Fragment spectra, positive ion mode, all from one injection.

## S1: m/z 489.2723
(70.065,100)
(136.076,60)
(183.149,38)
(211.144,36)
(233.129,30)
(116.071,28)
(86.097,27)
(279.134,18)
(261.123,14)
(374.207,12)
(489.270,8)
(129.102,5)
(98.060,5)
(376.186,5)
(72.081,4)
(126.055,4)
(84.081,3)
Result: Tentatively CC(C)CC(N)C(=O)N1CCCC1C(=O)NC(Cc1ccc(O)cc1)C(=O)N1CCCC1C(=O)O or a related isomer (C25H36N4O6, [M+H]+). Estimated probability 0.67. Elutes at 4.0 min.
Possible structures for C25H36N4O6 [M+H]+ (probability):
- 0.67 CC(C)CC(N)C(=O)N1CCCC1C(=O)NC(Cc1ccc(O)cc1)C(=O)N1CCCC1C(=O)O
- 0.04 CCC(C)C(N)C(=O)N1CCCC1C(=O)NC(Cc1ccc(O)cc1)C(=O)N1CCCC1C(=O)O (in silico)
- 0.29 other
Peak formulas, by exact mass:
- 489.270: C25H37N4O6+ precursor
- 376.186: C19H26N3O5+
- 374.207: C20H28N3O4+
- 279.134: C14H19N2O4+
- 261.123: C14H17N2O3+
- 233.129: C13H17N2O2+
- 211.144: C11H19N2O2+
- 183.149: C10H19N2O+
- 136.076: C8H10NO+
- 129.102: C6H13N2O+
- 116.071: C5H10NO2+
- 98.060: C5H8NO+
- 86.097: C5H12N+
- 72.081: C4H10N+
- 70.065: C4H8N+

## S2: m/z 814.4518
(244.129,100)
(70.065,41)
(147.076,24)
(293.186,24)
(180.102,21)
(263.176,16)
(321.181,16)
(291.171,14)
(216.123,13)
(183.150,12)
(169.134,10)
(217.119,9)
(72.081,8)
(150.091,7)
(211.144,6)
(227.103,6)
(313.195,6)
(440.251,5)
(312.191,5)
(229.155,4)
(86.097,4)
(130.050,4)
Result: Small ions: 169.134 C9H17N2O+, 150.091 C9H12NO+, 147.076 C5H11N2O3+, 72.081 C4H10N+, 70.065 C4H8N+. Commonly read as 70.065 (proline immonium), though other structures fit. Elutes at 4.1 min.

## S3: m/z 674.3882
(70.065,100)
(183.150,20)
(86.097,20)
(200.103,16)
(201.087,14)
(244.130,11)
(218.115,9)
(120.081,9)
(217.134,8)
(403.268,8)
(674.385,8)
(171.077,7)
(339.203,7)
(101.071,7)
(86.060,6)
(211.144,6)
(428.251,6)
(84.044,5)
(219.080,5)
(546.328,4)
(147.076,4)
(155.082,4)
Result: C33H52N7O8+; most likely C33H51N7O8 as [M+H]+. No structure assigned. This scan alone may not settle the call. Estimated probability 0.81. Elutes at 4.1 min.
Peak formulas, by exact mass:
- 674.385: C33H52N7O8+ precursor
- 546.328: C28H44N5O6+
- 428.251: C19H34N5O6+
- 403.268: C21H39O7+
- 218.115: C9H12N7+
- 217.134: C13H17N2O+
- 211.144: C11H19N2O2+
- 201.087: C8H13N2O4+
- 200.103: C8H14N3O3+
- 183.150: C10H19N2O+
- 171.077: C7H11N2O3+
- 155.082: C7H11N2O2+
- 147.076: C5H11N2O3+
- 120.081: C8H10N+
- 101.071: C4H9N2O+
- 86.097: C5H12N+
- 86.060: C4H8NO+
- 84.044: C4H6NO+
- 70.065: C4H8N+

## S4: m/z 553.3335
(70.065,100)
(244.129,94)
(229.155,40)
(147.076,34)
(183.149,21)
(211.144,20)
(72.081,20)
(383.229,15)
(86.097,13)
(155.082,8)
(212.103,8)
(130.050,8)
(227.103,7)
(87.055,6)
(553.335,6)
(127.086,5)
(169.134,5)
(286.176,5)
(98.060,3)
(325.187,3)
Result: Tentatively CC(C)CC(N)C(=O)N1CCCC1C(=O)NC(C(=O)N1CCCC1C(=O)NC(CCC(N)=O)C(=O)O)C(C)C or a related isomer (C26H44N6O7, [M+H]+). Estimated probability 0.52. Elutes at 4.1 min.
Possible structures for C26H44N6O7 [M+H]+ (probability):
- 0.32 CC(C)CC(N)C(=O)N1CCCC1C(=O)NC(C(=O)N1CCCC1C(=O)NC(CCC(N)=O)C(=O)O)C(C)C
- 0.68 other
Peak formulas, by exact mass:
- 553.335: C26H45N6O7+ precursor
- 383.229: C18H31N4O5+
- 286.176: C13H24N3O4+
- 244.129: C10H18N3O4+
- 229.155: C11H21N2O3+
- 227.103: C10H15N2O4+
- 212.103: C9H14N3O3+
- 211.144: C11H19N2O2+
- 183.149: C10H19N2O+
- 169.134: C9H17N2O+
- 155.082: C7H11N2O2+
- 147.076: C5H11N2O3+
- 130.050: C5H8NO3+
- 127.086: C6H11N2O+
- 87.055: C3H7N2O+
- 86.097: C5H12N+
- 72.081: C4H10N+
- 70.065: C4H8N+

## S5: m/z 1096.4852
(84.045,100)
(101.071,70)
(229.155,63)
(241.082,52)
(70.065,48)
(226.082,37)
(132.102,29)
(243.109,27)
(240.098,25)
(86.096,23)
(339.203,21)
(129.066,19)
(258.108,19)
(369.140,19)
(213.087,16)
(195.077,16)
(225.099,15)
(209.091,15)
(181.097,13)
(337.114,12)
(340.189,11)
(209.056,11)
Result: Small ions: 132.102 C6H14NO2+, 129.066 C5H9N2O2+, 101.071 C4H9N2O+, 86.096 C5H12N+, 84.045 C4H6NO+, 70.065 C4H8N+. Commonly read as 86.096 (leucine or isoleucine immonium), 84.045 (glutamate or glutamine fragment), 70.065 (proline immonium), though other structures fit. Elutes at 4.2 min.

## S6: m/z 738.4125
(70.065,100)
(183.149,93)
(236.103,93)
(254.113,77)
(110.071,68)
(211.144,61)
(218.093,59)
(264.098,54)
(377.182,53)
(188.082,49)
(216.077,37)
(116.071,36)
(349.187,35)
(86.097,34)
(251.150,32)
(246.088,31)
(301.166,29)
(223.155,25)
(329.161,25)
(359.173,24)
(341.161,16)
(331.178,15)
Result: C33H56N9O10+; most likely C33H55N9O10 as [M+H]+. No structure assigned. This scan alone may not settle the call. Estimated probability 0.76. Elutes at 4.2 min.
Peak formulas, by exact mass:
- 359.173: C19H19N8+
- 341.161: C18H21N4O3+
- 254.113: C11H16N3O4+
- 251.150: C12H19N4O2+
- 246.088: C12H12N3O3+
- 236.103: C11H14N3O3+
- 223.155: C11H19N4O+
- 218.093: C11H12N3O2+
- 216.077: C11H10N3O2+
- 211.144: C11H19N2O2+
- 188.082: C10H10N3O+
- 183.149: C10H19N2O+
- 116.071: C5H10NO2+
- 110.071: C5H8N3+
- 86.097: C5H12N+
- 70.065: C4H8N+

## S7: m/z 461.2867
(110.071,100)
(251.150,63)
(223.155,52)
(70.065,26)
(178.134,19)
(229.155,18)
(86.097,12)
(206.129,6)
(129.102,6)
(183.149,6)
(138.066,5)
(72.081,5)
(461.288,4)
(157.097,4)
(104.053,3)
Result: Small ions: 138.066 C6H8N3O+, 129.102 C6H13N2O+, 110.071 C5H8N3+, 86.097 C5H12N+, 70.065 C4H8N+. Commonly read as 110.071 (histidine immonium), 70.065 (proline immonium), though other structures fit. Elutes at 4.2 min.

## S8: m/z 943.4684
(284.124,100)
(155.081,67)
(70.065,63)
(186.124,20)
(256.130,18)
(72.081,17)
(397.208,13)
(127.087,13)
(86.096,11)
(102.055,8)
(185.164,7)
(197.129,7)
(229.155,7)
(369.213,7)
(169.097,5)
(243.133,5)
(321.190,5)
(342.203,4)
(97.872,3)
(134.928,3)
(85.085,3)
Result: Ion formula probably C40H67N10O16+. Estimated probability 0.74. Elutes at 4.2 min.
Peak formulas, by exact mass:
- 284.124: C12H18N3O5+
- 243.133: C11H19N2O4+
- 229.155: C11H21N2O3+
- 197.129: C10H17N2O2+
- 186.124: C8H16N3O2+
- 185.164: C10H21N2O+
- 169.097: C8H13N2O2+
- 155.081: C7H11N2O2+
- 127.087: C6H11N2O+
- 102.055: C4H8NO2+
- 86.096: C5H12N+
- 72.081: C4H10N+
- 70.065: C4H8N+

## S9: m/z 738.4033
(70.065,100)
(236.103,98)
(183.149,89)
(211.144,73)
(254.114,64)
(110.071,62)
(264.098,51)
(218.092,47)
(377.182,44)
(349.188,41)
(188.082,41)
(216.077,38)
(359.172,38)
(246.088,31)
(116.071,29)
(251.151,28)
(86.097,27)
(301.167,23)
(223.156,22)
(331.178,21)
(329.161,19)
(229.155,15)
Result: Small ions: 116.071 C5H10NO2+, 110.071 C5H8N3+, 86.097 C5H12N+, 70.065 C4H8N+. Commonly read as 110.071 (histidine immonium), 86.097 (leucine or isoleucine immonium), 70.065 (proline immonium), though other structures fit. Elutes at 4.2 min.

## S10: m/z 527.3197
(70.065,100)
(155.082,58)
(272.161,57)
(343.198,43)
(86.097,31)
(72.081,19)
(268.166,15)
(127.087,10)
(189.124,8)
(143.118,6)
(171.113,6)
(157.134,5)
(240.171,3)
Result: Ion formula probably C24H43N6O7+. Estimated probability 0.54. Elutes at 4.2 min.
Peak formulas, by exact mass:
- 343.198: C15H27N4O5+
- 272.161: C12H22N3O4+
- 268.166: C13H22N3O3+
- 189.124: C8H17N2O3+
- 171.113: C8H15N2O2+
- 157.134: C8H17N2O+
- 155.082: C7H11N2O2+
- 143.118: C7H15N2O+
- 127.087: C6H11N2O+
- 86.097: C5H12N+
- 72.081: C4H10N+
- 70.065: C4H8N+

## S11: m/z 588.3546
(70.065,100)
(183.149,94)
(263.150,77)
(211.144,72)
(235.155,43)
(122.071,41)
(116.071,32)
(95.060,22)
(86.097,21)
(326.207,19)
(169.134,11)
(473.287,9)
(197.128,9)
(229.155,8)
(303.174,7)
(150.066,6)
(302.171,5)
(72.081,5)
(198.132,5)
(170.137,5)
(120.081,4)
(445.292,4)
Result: Small ions: 169.134 C9H17N2O+, 122.071 C6H8N3+, 116.071 C5H10NO2+, 95.060 C5H7N2+, 86.097 C5H12N+, 72.081 C4H10N+, 70.065 C4H8N+. Commonly read as 86.097 (leucine or isoleucine immonium), 70.065 (proline immonium), though other structures fit. Elutes at 4.3 min.

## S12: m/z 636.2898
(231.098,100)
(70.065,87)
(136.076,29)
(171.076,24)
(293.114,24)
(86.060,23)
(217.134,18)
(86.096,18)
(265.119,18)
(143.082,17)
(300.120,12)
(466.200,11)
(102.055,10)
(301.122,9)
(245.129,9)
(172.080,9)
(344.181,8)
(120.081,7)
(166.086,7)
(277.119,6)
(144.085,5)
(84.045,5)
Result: C29H42N5O11+; most likely C29H41N5O11 as [M+H]+. No structure assigned. Estimated probability 0.80. Elutes at 4.3 min.
Peak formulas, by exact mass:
- 344.181: C15H26N3O6+
- 301.122: C21H17O2+
- 300.120: C12H18N3O6+
- 293.114: C14H17N2O5+
- 277.119: C14H17N2O4+
- 265.119: C13H17N2O4+
- 245.129: C14H17N2O2+
- 231.098: C9H15N2O5+
- 217.134: C13H17N2O+
- 171.076: C7H11N2O3+
- 166.086: C9H12NO2+
- 143.082: C6H11N2O2+
- 136.076: C8H10NO+
- 120.081: C8H10N+
- 102.055: C4H8NO2+
- 86.096: C5H12N+
- 86.060: C4H8NO+
- 84.045: C4H6NO+
- 70.065: C4H8N+

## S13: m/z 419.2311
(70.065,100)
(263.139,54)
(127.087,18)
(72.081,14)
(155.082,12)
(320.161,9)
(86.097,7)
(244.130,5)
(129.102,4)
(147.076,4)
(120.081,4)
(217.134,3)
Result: Small ions: 155.082 C7H11N2O2+, 127.087 C6H11N2O+, 86.097 C5H12N+, 72.081 C4H10N+, 70.065 C4H8N+. Commonly read as 70.065 (proline immonium), though other structures fit. Elutes at 4.3 min.

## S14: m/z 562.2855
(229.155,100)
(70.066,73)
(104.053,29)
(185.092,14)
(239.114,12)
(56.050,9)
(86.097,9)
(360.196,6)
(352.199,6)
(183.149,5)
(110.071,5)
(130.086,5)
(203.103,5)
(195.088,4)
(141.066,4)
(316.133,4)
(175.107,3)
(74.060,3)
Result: Small ions: 86.097 C5H12N+, 70.066 C4H8N+, 56.050 C3H6N+. Commonly read as 70.066 (proline immonium), though other structures fit. Elutes at 4.3 min.

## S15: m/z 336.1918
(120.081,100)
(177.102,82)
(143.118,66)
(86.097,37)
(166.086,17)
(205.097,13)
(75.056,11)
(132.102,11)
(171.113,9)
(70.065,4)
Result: Tentatively Gly-Leu-Phe, CC(C)CC(NC(=O)CN)C(=O)NC(Cc1ccccc1)C(=O)O or a related isomer (C17H25N3O4, [M+H]+). Estimated probability 0.52. Elutes at 4.3 min.
Possible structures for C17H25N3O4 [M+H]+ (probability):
- 0.29 Gly-Leu-Phe, CC(C)CC(NC(=O)CN)C(=O)NC(Cc1ccccc1)C(=O)O
- 0.05 Gly-Phe-Leu, CC(C)CC(NC(=O)C(Cc1ccccc1)NC(=O)CN)C(=O)O
- 0.05 Gly-Phe-Ile, CCC(C)C(NC(=O)C(Cc1ccccc1)NC(=O)CN)C(=O)O
- 0.05 Gly-Ile-Phe, CCC(C)C(NC(=O)CN)C(=O)NC(Cc1ccccc1)C(=O)O
- 0.56 other
Peak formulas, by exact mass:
- 205.097: C11H13N2O2+
- 177.102: C10H13N2O+
- 171.113: C8H15N2O2+
- 166.086: C9H12NO2+
- 143.118: C7H15N2O+
- 132.102: C6H14NO2+
- 120.081: C8H10N+
- 86.097: C5H12N+
- 75.056: C2H7N2O+
- 70.065: C4H8N+

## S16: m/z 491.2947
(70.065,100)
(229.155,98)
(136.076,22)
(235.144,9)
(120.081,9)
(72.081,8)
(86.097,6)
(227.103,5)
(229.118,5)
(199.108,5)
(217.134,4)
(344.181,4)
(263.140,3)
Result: Ranked ion formulas (unconfirmed): C27H43N2O4S+ (98% of fragment height). Small ions: 136.076 C8H10NO+, 120.081 C8H10N+, 86.097 C5H12N+, 72.081 C4H10N+, 70.065 C4H8N+. Commonly read as 136.076 (tyrosine immonium), 70.065 (proline immonium), though other structures fit. Elutes at 4.4 min.

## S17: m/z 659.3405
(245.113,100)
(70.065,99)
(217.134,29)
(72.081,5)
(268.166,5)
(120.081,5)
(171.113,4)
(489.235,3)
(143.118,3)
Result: [M+H]+ of C32H46N6O9; probably CC(NC(=O)C(N)C(C)C)C(=O)N1CCCC1C(=O)NC(Cc1ccccc1)C(=O)N1CCCC1C(=O)NC(CCC(=O)O)C(=O)O or a near isomer. Estimated probability 0.74. Elutes at 4.4 min.
Possible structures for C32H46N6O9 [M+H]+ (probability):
- 0.74 CC(NC(=O)C(N)C(C)C)C(=O)N1CCCC1C(=O)NC(Cc1ccccc1)C(=O)N1CCCC1C(=O)NC(CCC(=O)O)C(=O)O
- 0.26 other
Peak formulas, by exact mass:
- 268.166: C13H22N3O3+
- 245.113: C10H17N2O5+
- 217.134: C13H17N2O+
- 171.113: C8H15N2O2+
- 120.081: C8H10N+
- 72.081: C4H10N+
- 70.065: C4H8N+

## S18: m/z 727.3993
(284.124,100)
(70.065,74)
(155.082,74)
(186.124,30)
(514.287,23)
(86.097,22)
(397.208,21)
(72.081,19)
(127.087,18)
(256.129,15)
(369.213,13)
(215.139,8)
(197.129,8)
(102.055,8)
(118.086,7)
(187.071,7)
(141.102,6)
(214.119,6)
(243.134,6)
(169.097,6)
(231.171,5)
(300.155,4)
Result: Ion formula probably C32H55N8O11+. Estimated probability 0.64. Elutes at 4.4 min.
Peak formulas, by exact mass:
- 514.287: C23H40N5O8+
- 300.155: C13H22N3O5+
- 284.124: C12H18N3O5+
- 256.129: C11H18N3O4+
- 243.134: C11H19N2O4+
- 231.171: C11H23N2O3+
- 215.139: C10H19N2O3+
- 214.119: C9H16N3O3+
- 197.129: C10H17N2O2+
- 187.071: C7H11N2O4+
- 186.124: C8H16N3O2+
- 169.097: C8H13N2O2+
- 155.082: C7H11N2O2+
- 141.102: C7H13N2O+
- 127.087: C6H11N2O+
- 118.086: C5H12NO2+
- 102.055: C4H8NO2+
- 86.097: C5H12N+
- 72.081: C4H10N+
- 70.065: C4H8N+

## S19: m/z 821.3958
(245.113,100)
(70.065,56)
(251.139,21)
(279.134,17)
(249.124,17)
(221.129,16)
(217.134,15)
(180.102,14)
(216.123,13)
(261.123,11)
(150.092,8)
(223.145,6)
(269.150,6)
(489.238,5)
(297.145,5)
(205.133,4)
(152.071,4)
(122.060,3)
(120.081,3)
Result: Ion formula probably C38H57N6O14+. Estimated probability 0.72. Elutes at 4.4 min.
Peak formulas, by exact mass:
- 489.238: C29H33N2O5+
- 279.134: C14H19N2O4+
- 261.123: C14H17N2O3+
- 251.139: C13H19N2O3+
- 249.124: C13H17N2O3+
- 245.113: C10H17N2O5+
- 223.145: C12H19N2O2+
- 221.129: C12H17N2O2+
- 217.134: C13H17N2O+
- 216.123: C10H18NO4+
- 180.102: C10H14NO2+
- 150.092: C9H12NO+
- 70.065: C4H8N+

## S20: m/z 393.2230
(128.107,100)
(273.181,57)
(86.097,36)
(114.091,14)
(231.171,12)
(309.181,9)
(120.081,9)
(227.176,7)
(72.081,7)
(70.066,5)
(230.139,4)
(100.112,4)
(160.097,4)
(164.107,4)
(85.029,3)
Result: C17H33N2O8+; most likely C17H32N2O8 as [M+H]+. No structure assigned. Estimated probability 0.88. Elutes at 4.4 min.
Peak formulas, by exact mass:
- 309.181: C16H25N2O4+ loss of CH8O4
- 273.181: C13H25N2O4+
- 231.171: C11H23N2O3+
- 230.139: C11H20NO4+
- 227.176: C12H23N2O2+
- 128.107: C7H14NO+
- 120.081: C8H10N+
- 114.091: C6H12NO+
- 86.097: C5H12N+
- 72.081: C4H10N+
- 70.066: C4H8N+

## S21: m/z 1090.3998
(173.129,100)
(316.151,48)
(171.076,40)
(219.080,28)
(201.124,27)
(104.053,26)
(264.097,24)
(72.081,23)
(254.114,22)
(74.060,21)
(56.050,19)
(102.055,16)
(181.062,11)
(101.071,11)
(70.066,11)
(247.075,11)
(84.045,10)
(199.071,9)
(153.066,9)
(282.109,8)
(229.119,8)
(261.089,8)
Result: Small ions: 173.129 C8H17N2O2+, 171.076 C7H11N2O3+, 153.066 C7H9N2O2+, 102.055 C4H8NO2+, 101.071 C4H9N2O+, 84.045 C4H6NO+, 74.060 C3H8NO+, 72.081 C4H10N+, 70.066 C4H8N+. Elutes at 4.5 min.

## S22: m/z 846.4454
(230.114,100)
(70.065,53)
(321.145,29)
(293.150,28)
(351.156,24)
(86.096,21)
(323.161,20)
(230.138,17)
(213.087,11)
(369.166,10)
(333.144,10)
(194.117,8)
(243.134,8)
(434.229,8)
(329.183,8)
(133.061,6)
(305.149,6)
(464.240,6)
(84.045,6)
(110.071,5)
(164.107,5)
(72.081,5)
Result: Small ions: 164.107 C10H14NO+, 110.071 C5H8N3+, 86.096 C5H12N+, 84.045 C4H6NO+, 72.081 C4H10N+, 70.065 C4H8N+. Commonly read as 86.096 (leucine or isoleucine immonium), 70.065 (proline immonium), though other structures fit. Elutes at 4.5 min.

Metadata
Mass spectrometer: Q Exactive
Study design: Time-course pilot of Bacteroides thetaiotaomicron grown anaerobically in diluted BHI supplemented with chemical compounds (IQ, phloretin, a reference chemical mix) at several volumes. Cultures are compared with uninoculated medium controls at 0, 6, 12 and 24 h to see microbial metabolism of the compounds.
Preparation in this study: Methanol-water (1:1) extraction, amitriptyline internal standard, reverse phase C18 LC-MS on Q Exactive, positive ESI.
Extract: methanol-water (1:1)
Setting: anaerobic
Run type: medium control
Treatment: reference chemical mix
Medium: diluted BHI
Time: 0 h
Method: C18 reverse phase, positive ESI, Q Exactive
Dataset: Bacteroides thetaiotaomicron
